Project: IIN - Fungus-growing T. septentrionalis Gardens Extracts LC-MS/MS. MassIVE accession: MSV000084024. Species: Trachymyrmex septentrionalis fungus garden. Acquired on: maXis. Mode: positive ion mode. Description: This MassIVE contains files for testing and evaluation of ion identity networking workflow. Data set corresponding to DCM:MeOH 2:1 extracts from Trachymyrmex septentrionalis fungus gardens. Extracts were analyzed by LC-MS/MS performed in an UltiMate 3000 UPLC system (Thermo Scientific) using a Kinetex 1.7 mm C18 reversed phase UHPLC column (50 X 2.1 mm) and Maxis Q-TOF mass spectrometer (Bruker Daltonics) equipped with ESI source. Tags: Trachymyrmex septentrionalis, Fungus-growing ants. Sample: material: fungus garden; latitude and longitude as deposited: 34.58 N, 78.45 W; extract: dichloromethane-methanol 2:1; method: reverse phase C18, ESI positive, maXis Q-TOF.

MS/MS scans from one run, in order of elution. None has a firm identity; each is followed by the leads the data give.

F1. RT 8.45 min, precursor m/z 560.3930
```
[163.114,9];
[173.084,10];
[236.126,23] [C11H19NNaO3+];
[388.244,17] [C21H35NNaO4+];
[448.270,13] [C23H39NNaO6+];
[449.260,11];
[500.369,30] [C29H51NNaO4+ (loss of C2H4O2)];
[501.378,12];
[557.435,12];
[560.391,100] [C31H55NNaO6+ (precursor)]
```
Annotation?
Ion C31H55NNaO6+, likely [M+Na]+ of C31H55NO6; structure open. This scan alone may not settle the call.

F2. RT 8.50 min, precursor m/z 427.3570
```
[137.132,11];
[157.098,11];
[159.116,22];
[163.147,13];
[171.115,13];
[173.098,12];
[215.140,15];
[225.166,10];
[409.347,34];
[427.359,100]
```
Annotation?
Tentative composition C29H47O2+. This scan alone may not settle the call.

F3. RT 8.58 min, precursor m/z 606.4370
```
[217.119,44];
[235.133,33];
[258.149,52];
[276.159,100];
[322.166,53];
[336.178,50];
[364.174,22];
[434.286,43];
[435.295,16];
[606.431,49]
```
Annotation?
No annotation.

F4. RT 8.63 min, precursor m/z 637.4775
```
[177.055,100] [C10H9O3+];
[223.146,54];
[251.140,23] [C16H20NaO+];
[269.147,61];
[329.171,23] [C18H26NaO4+];
[363.265,23] [C24H36NaO+];
[381.278,65];
[423.282,21];
[465.329,29];
[577.459,21] [C37H62NaO3+ (loss of C2H4O2)]
```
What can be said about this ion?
Tentative composition C39H66NaO5+. This ion alone may not settle the call.

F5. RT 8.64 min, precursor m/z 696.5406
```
[250.253,8] [C17H32N+];
[262.253,100] [C18H32N+];
[263.257,8];
[451.283,8];
[516.490,11];
[633.450,11];
[634.463,9] [C37H64NO7+ (loss of C3H10O)];
[693.468,26];
[694.474,8];
[694.513,7]
```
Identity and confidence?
Tentative composition C40H74NO8+. Likely class: Sphingolipids.

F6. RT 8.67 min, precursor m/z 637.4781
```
[145.027,30] [C9H5O2+];
[177.051,40] [C8H10NaO3+];
[206.120,44];
[223.145,100];
[224.154,43];
[269.149,86] [C16H22NaO2+];
[335.204,34];
[353.210,66] [C21H30NaO3+];
[381.279,54];
[465.335,82] [C29H46NaO3+]
```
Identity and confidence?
Tentative composition C39H66NaO5+. This ion alone may not settle the call.

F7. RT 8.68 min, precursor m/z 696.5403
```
[149.132,10] [C11H17+];
[184.077,10] [C12H10NO+];
[250.250,13];
[262.254,100] [C18H32N+];
[263.257,16];
[280.267,15];
[355.089,8];
[516.486,10];
[518.499,9];
[679.504,8]
```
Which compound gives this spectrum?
The ion is C40H74NO8+. Likely class: Sphingolipids.

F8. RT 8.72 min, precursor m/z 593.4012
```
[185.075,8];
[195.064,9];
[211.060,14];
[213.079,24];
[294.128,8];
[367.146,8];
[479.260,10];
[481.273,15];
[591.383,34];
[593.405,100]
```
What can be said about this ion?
The ion is C32H58NaO8+. This scan alone may not settle the call.

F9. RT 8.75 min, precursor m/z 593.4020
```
[195.065,20] [C10H11O4+];
[213.074,38];
[214.078,14];
[294.135,10];
[421.258,10] [C22H38NaO6+];
[479.264,18] [C24H40NaO8+];
[481.280,10] [C24H42NaO8+];
[533.383,29];
[591.383,22];
[593.402,100] [C32H58NaO8+ (precursor)]
```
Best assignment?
Tentatively tris(2-ethylhexyl) 2-acetyloxypropane-1,2,3-tricarboxylate, CCCCC(CC)COC(=O)CC(CC(=O)OCC(CC)CCCC)(OC(C)=O)C(=O)OCC(CC)CCCC (C32H58O8, [M+Na]+). Likely class: Carboxylic acids and derivatives.
Possible structures for C32H58O8 [M+Na]+ (probability): tris(2-ethylhexyl) 2-acetyloxypropane-1,2,3-tricarboxylate, CCCCC(CC)COC(=O)CC(CC(=O)OCC(CC)CCCC)(OC(C)=O)C(=O)OCC(CC)CCCC (0.55); CC(=O)OC(CC(=O)OCCCCCC(C)C)(CC(=O)OCCCCCC(C)C)C(=O)OCCCCCC(C)C (0.06); not listed (0.39)

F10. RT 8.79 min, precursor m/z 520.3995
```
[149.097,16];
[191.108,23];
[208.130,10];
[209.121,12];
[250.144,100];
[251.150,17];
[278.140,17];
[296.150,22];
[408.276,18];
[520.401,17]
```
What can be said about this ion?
Ranked ion formulas (unconfirmed): C31H54NO5+ (79% of fragment height). If C31H54NO5+: peaks explained: 408.276 C23H38NO5+, 296.150 C15H22NO5+, 278.140 C15H20NO4+, 250.144 C14H20NO3+, 191.108 C12H15O2+.

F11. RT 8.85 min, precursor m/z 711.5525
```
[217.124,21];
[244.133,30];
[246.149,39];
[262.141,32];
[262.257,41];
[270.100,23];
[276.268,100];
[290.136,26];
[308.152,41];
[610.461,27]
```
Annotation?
Tentative composition C41H76NO8+. What was isolated is the M+1 isotope of that ion.

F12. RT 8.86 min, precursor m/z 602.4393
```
[133.100,5] [C10H13+];
[233.125,4];
[376.176,5] [C18H27NNaO6+];
[378.201,5];
[488.299,8] [C26H43NNaO6+];
[489.296,4];
[490.314,27] [C26H45NNaO6+];
[491.318,9];
[600.425,18];
[602.439,100] [C34H61NNaO6+ (precursor)]
```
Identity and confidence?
Tentative composition C34H61NNaO6+. This scan alone may not settle the call.

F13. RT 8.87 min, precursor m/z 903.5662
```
[163.151,15];
[305.980,19];
[537.254,26];
[538.259,25];
[565.240,15] [C33H33N4O5+];
[599.511,100];
[600.499,43];
[625.269,70] [C35H37N4O7+];
[626.269,25];
[903.569,30] [C55H75N4O7+ (precursor)]
```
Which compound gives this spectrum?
Tentative composition C55H75N4O7+. This scan alone may not settle the call.
Possible structures for C55H74N4O7 [M+H]+ (probability): C=Cc1c(C)c2cc3nc(c4c5nc(cc6[nH]c(cc1[nH]2)c(C)c6CC)C(C)=C5C(=O)OC4(O)C(=O)OC)C(CCC(=O)OCC=C(C)CCCC(C)CCCC(C)CCCC(C)C)C3C (0.11); C=Cc1c(C)c2cc3nc(c4c5nc(cc6[nH]c(cc1[nH]2)c(C)c6CC)C(C)=C5C1(O)OOC41C(=O)OC)C(CCC(=O)OCC=C(C)CCCC(C)CCCC(C)CCCC(C)C)C3C (0.04); not listed (0.85)

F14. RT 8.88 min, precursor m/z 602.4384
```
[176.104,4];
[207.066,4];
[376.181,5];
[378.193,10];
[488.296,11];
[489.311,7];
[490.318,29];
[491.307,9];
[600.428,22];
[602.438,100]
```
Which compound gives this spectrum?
Tentative composition C34H61NNaO6+. This scan alone may not settle the call.

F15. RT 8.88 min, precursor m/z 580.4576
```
[163.112,24] [C11H15O+];
[190.124,13] [C12H16NO+];
[192.138,31] [C12H18NO+];
[193.088,12];
[218.117,17] [C13H16NO2+];
[220.101,17];
[236.131,16];
[262.107,28] [C14H16NO4+];
[264.122,100] [C14H18NO4+];
[265.125,13]
```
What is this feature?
Tentative composition C34H62NO6+. This ion alone may not settle the call.

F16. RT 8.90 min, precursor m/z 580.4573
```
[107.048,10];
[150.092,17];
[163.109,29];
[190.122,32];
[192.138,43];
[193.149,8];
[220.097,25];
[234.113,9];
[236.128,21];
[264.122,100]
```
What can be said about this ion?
By mass alone: 150.092 C9H12NO+.

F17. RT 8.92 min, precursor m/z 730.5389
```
[95.086,15] [C7H11+];
[109.107,20];
[262.260,18];
[272.261,21];
[276.265,36];
[548.513,17] [C32H71NO3P+];
[575.504,15] [C37H67O4+];
[589.517,100] [C38H69O4+];
[590.521,39];
[591.558,20]
```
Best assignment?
Tentative composition C40H77NO8P+. Likely class: Glycerophospholipids.

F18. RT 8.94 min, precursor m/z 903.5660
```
[137.137,17];
[503.237,32] [C33H31N2O3+];
[537.242,17] [C33H33N2O5+];
[538.257,23];
[565.246,26] [C33H33N4O5+];
[599.505,16];
[625.259,100];
[626.269,30];
[738.547,15];
[901.597,16]
```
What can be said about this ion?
Tentative composition C55H75N4O7+. This scan alone may not settle the call.
Possible structures for C55H74N4O7 [M+H]+ (probability): C=Cc1c(C)c2cc3nc(c4c5nc(cc6[nH]c(cc1[nH]2)c(C)c6CC)C(C)=C5C(=O)OC4(O)C(=O)OC)C(CCC(=O)OCC=C(C)CCCC(C)CCCC(C)CCCC(C)C)C3C (0.11); C=Cc1c(C)c2cc3nc(c4c5nc(cc6[nH]c(cc1[nH]2)c(C)c6CC)C(C)=C5C1(O)OOC41C(=O)OC)C(CCC(=O)OCC=C(C)CCCC(C)CCCC(C)CCCC(C)C)C3C (0.04); not listed (0.85)

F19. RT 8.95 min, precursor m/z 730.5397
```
[184.073,28] [C5H15NO4P+];
[195.001,23];
[253.258,24];
[263.244,28];
[272.257,23] [C16H34NO2+];
[276.267,37] [C19H34N+];
[306.267,20];
[366.367,20];
[589.525,100];
[590.523,67] [C34H73NO4P+]
```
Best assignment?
Tentative composition C40H77NO8P+. Likely class: Glycerophospholipids.

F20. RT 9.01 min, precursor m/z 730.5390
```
[177.165,18] [C13H21+];
[184.075,39];
[195.006,23];
[253.255,19];
[263.237,17] [C18H31O+];
[589.515,100] [C38H69O4+];
[590.454,18] [C32H65NO6P+];
[590.526,77] [C34H73NO4P+];
[618.396,23];
[727.481,16]
```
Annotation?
Tentative composition C40H77NO8P+. Likely class: Glycerophospholipids.

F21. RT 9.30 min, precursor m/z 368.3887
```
[128.145,3];
[130.159,10] [C8H20N+];
[164.149,4];
[256.264,7] [C16H34NO+];
[284.294,9] [C18H38NO+ (loss of C6H12)];
[285.314,4] [C19H41O+ (loss of C5H9N)];
[312.296,4];
[312.327,19] [C20H42NO+ (loss of C4H8)];
[315.336,3];
[368.389,100] [C24H50NO+ (precursor)]
```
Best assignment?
Tentative composition C24H50NO+.

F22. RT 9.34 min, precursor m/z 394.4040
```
[100.064,4];
[107.086,5] [C8H11+];
[123.122,4];
[130.157,10];
[177.111,4];
[184.171,10];
[226.217,6] [C14H28NO+];
[312.325,38] [C20H42NO+ (loss of C6H10)];
[313.333,17];
[394.404,100] [C26H52NO+ (precursor)]
```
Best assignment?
Tentative composition C26H52NO+.

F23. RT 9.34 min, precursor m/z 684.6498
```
[252.268,20] [C17H34N+];
[264.273,27];
[265.254,31] [C18H33O+];
[282.281,100] [C18H36NO+];
[283.283,24];
[300.293,63];
[318.304,16];
[384.377,15];
[648.634,21] [C42H82NO3+ (loss of 2 H2O)];
[666.646,37]
```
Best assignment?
The ion is C42H86NO5+. This scan alone may not settle the call.

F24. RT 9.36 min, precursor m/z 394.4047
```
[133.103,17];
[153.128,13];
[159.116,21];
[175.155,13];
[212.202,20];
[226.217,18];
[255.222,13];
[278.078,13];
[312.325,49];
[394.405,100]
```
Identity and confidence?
Tentative composition C26H52NO+.

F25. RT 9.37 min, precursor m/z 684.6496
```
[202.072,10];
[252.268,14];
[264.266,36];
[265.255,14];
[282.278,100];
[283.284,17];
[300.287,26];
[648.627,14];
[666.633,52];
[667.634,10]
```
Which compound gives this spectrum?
The ion is C42H86NO5+. This scan alone may not settle the call.

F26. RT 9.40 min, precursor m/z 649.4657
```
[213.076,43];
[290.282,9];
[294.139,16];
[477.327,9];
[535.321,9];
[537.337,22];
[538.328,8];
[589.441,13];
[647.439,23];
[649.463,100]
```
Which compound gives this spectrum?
Losses from the precursor: C2H4O2 to 589.441.

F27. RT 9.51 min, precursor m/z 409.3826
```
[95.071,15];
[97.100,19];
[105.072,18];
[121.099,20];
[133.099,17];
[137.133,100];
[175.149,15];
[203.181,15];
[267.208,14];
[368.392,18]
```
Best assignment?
Tentative composition C30H49+. Much of the strong signal is not assigned to this ion.

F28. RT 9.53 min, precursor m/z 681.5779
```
[252.270,24] [C17H34N+];
[264.126,50];
[264.266,89] [C18H34N+];
[265.272,23];
[282.279,100] [C18H36NO+];
[283.283,23];
[300.289,59] [C18H38NO2+];
[648.632,18];
[649.614,19];
[666.639,52]
```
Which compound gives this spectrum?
Tentative composition C40H77N2O6+.

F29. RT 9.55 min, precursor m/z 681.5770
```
[262.111,13];
[264.126,37];
[264.265,21];
[265.247,16];
[282.279,100] [C18H36NO+];
[283.285,8];
[300.289,27] [C18H38NO2+];
[648.627,13];
[649.614,8];
[666.639,19]
```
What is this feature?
Tentative composition C40H77N2O6+.

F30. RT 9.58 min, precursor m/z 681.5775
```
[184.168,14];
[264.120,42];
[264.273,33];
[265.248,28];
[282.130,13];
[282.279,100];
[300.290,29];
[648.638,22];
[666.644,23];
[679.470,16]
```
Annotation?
Tentative composition C40H77N2O6+. This scan alone may not settle the call.

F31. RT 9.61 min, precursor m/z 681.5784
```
[157.089,24];
[191.149,23];
[262.107,27] [C14H16NO4+];
[263.178,29] [C20H23+];
[264.124,45] [C14H18NO4+];
[264.266,36];
[282.279,100] [C18H36NO+];
[300.295,44];
[483.378,24] [C27H51N2O5+];
[648.627,33]
```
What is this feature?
Tentative composition C40H77N2O6+. This scan alone may not settle the call.

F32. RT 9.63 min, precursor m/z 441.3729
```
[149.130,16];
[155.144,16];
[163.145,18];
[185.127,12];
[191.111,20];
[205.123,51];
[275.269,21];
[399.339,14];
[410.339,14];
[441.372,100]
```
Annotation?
Tentative composition C30H49O2+. Much of the strong signal is not assigned to this ion.

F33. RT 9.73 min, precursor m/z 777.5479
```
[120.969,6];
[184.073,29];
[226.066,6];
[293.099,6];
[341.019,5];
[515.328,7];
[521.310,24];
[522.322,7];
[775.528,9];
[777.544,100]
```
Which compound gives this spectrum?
No annotation.

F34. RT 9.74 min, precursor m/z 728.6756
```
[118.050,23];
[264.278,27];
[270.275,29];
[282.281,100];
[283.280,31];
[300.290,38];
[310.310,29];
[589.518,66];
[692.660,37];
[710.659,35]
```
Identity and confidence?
A weak lead: Cer 44:0;O5, C44H89NO6, [M+H]+.
